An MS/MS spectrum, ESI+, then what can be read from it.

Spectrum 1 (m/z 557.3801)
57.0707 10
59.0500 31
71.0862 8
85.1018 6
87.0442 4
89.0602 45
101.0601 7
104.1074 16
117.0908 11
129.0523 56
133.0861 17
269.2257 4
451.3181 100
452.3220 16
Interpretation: Ion formula probably C30H49N6O4+. This spectrum alone may not be enough to confirm it. Elutes at 22.4 min.
Ranked candidates for C30H48N6O4 [M+H]+: O=C(NCCCNCCCNCCCCNCCCNCCCNC(=O)c1ccccc1O)c1ccccc1O (in silico) (0.08); O=C(NCCCNCCCNCCCCNCCCNCCCNC(=O)c1ccc(O)cc1)c1ccc(O)cc1 (in silico) (0.03); something else (0.89)
Annotated peaks: m/z 57.0707 C4H9+; m/z 59.0500 C3H7O+; m/z 71.0862 C5H11+; m/z 85.1018 C6H13+; m/z 101.0601 C5H9O2+; m/z 104.1074 C5H14NO+; m/z 117.0908 C6H13O2+; m/z 451.3181 C26H39N6O+

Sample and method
Organism or sample type: Bathymodiolus azoricus
MS platform: Q Exactive
Study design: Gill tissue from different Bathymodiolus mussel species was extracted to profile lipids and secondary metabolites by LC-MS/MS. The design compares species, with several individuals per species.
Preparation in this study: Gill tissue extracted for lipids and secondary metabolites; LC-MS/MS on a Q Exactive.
Material: gill tissue
Study: Bathymodiolus comp
Tags: metabolomics
